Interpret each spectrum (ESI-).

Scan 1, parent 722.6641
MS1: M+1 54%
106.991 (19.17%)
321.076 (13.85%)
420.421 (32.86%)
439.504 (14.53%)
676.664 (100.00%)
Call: Likely the lipid Cer 44:1;O2 (C44H87NO3, [M+HCOO]-). tR 11.0 min. CE 35.
Assigned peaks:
  676.664: C44H86NO3- loss of CH2O2
  420.421: C28H54NO-

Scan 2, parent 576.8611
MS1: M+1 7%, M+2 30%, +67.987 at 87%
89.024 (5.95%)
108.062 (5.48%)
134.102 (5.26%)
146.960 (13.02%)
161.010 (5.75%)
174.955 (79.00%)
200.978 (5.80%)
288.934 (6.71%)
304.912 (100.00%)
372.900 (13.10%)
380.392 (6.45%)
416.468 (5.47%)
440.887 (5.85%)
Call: Likely inorganic or metal-containing ion. tR 11.1 min. CE 35.

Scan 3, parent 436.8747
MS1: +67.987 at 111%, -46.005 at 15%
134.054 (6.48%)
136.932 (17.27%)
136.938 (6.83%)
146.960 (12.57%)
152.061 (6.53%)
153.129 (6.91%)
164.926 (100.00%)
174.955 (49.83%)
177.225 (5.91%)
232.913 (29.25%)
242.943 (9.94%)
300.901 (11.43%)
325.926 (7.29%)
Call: Likely inorganic or metal-containing ion. tR 11.1 min. CE 35.

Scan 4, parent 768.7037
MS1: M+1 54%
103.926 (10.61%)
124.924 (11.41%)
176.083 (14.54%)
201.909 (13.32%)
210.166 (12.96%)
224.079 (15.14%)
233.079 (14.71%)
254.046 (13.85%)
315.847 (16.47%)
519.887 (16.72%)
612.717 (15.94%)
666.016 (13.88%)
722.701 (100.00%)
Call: Best ion formula, uncertain: C47H94NO6-. tR 11.1 min. CE 35.

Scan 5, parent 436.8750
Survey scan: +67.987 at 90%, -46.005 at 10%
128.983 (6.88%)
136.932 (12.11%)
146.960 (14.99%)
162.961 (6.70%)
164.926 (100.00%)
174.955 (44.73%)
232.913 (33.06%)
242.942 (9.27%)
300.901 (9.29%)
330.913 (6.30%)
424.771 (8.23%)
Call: Likely inorganic or metal-containing ion. tR 11.0 min. CE 35.

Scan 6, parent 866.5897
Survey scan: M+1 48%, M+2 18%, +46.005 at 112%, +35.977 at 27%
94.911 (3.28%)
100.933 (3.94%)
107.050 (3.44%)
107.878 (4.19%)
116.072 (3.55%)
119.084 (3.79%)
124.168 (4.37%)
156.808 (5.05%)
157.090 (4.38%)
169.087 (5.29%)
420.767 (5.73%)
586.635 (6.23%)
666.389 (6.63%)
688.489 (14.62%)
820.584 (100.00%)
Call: Best ion formula, uncertain: C48H85NO10P-. tR 11.1 min. CE 35.
Assigned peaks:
  820.584: C47H83NO8P- loss of CH2O2
  688.489: C37H71NO8P- loss of C11H14O2
  169.087: C9H13O3-

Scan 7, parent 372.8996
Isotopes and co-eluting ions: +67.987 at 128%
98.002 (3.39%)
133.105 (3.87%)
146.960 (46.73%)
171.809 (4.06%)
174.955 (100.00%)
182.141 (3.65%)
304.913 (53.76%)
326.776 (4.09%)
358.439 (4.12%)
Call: Likely inorganic or metal-containing ion. tR 11.1 min. CE 35.

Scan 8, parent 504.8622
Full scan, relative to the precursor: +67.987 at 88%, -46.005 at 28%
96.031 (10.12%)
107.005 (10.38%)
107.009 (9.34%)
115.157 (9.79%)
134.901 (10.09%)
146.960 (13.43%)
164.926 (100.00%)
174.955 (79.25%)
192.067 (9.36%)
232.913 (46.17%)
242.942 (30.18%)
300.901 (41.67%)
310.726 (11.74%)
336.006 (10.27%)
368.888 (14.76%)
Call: Likely inorganic or metal-containing ion. tR 11.1 min. CE 35.

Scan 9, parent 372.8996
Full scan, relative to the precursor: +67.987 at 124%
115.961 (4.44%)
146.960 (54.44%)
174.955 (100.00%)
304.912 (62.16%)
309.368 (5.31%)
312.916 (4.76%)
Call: Likely inorganic or metal-containing ion. tR 11.0 min. CE 35.

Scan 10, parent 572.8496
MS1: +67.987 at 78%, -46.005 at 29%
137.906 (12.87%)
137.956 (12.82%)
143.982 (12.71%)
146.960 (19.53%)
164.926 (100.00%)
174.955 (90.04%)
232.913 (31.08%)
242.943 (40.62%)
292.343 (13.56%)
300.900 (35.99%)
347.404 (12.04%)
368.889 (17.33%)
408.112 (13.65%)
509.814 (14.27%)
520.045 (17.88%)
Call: Likely inorganic or metal-containing ion. tR 11.2 min. CE 35.

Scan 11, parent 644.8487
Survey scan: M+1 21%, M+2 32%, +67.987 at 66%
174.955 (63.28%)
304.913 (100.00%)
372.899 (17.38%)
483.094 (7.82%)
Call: Likely inorganic or metal-containing ion. tR 11.1 min. CE 35.

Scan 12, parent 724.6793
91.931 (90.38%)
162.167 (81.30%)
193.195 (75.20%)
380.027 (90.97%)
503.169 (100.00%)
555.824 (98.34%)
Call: Best ion formula, uncertain: C45H90NO5-. This scan alone may not settle the call. Some main peaks are unassigned, so the spectrum may be mixed. The spectrum may be mixed. tR 11.1 min. CE 35.

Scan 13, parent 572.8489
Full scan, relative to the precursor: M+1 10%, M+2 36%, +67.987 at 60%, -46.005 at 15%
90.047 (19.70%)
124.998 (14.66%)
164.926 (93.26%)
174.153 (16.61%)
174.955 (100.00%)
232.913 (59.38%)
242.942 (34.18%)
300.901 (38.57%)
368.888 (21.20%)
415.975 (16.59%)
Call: Likely inorganic or metal-containing ion. tR 11.1 min. CE 35.

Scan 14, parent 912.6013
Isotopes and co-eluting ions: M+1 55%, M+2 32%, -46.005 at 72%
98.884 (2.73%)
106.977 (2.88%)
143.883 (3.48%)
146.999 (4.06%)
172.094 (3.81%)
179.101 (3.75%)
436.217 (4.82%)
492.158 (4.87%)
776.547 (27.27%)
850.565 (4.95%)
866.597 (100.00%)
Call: Best ion formula, uncertain: C49H87NO12P-. This ion alone may not settle the call. tR 11.1 min. CE 35.

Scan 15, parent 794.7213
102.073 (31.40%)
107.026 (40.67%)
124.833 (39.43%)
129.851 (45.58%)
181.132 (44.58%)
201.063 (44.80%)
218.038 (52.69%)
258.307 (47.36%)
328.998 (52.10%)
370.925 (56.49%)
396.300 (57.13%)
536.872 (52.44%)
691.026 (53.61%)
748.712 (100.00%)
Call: Best ion formula, uncertain: C49H96NO6-. Some main peaks are unassigned, so the spectrum may be mixed. tR 11.2 min. CE 35.

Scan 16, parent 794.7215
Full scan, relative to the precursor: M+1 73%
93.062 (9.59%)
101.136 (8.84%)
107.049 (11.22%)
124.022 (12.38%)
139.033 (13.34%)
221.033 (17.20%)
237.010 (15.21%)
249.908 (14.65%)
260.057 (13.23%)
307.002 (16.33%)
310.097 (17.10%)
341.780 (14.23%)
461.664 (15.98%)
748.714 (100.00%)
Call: Best ion formula, uncertain: C49H96NO6-. tR 11.1 min. CE 35.

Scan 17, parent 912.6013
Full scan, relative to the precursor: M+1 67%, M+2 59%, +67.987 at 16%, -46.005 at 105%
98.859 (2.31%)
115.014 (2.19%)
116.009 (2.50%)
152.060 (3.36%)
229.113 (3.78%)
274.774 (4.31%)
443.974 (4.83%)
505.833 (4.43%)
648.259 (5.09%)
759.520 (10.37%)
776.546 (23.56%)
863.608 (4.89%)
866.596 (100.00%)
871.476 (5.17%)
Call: Best ion formula, uncertain: C49H87NO12P-. This ion alone may not settle the call. tR 11.1 min. CE 35.

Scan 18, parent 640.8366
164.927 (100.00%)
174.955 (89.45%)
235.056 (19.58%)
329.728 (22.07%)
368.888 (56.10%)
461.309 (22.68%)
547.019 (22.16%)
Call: Likely inorganic or metal-containing ion. The spectrum may be mixed. tR 11.1 min. CE 35.

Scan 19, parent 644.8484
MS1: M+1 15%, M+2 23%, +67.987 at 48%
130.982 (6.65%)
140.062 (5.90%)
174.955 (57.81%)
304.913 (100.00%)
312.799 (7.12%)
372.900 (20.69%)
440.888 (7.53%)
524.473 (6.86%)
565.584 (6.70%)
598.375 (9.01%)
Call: Likely inorganic or metal-containing ion. tR 11.2 min. CE 35.

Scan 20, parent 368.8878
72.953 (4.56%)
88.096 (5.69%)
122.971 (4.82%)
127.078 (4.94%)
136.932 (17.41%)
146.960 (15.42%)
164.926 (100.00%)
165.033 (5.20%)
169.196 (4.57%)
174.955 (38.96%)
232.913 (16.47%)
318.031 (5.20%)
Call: Likely inorganic or metal-containing ion. The spectrum may be mixed. tR 11.1 min. CE 35.

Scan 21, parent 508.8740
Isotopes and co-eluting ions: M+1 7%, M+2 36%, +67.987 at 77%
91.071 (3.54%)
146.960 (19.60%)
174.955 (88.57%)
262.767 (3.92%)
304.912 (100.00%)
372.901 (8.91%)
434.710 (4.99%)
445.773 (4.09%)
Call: Likely inorganic or metal-containing ion. tR 11.1 min. CE 35.

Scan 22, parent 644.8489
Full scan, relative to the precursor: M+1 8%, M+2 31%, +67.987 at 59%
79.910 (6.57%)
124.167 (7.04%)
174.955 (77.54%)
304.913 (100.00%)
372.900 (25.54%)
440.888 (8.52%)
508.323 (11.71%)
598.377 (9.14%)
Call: Likely inorganic or metal-containing ion. tR 11.0 min. CE 35.

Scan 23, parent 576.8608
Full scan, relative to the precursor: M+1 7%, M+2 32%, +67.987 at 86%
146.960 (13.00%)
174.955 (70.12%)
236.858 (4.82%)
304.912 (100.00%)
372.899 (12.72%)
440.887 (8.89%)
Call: Likely inorganic or metal-containing ion. tR 11.1 min. CE 35.

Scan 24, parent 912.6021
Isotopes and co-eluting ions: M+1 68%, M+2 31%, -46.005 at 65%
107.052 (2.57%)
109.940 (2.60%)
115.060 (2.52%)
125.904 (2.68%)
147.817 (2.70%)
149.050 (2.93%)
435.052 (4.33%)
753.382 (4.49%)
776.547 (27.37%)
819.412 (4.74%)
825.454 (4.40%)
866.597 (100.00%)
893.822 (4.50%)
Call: Best ion formula, uncertain: C49H87NO12P-. This ion alone may not settle the call. tR 11.0 min. CE 35.

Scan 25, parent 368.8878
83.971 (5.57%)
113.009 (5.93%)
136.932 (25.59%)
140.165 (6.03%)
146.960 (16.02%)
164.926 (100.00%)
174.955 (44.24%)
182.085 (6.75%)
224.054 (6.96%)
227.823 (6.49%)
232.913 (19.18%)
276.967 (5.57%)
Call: Likely inorganic or metal-containing ion. The spectrum may be mixed. tR 11.1 min. CE 35.

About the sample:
Sample origin: Homo sapiens
Instrument: Obitrap ID-X Tribrid
Study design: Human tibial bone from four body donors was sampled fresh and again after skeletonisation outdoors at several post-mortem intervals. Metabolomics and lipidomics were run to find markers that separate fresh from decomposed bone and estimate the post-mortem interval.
Material: tibial bone
Method: HILIC, negative ESI, metabolomics
Decomposition stage: Skeletonised
Clinical group: deceased body donor
Time: 834 days post-mortem
Dataset: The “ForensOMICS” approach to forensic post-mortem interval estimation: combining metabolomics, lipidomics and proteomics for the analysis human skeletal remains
